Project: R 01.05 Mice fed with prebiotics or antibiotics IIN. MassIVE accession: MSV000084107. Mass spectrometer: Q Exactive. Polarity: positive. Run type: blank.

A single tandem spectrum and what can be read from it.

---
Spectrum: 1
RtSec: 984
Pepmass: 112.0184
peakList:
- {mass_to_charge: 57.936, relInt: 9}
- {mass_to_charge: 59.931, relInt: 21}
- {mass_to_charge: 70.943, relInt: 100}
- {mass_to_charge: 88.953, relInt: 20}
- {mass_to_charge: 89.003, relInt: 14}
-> Likely inorganic or metal-containing ion.
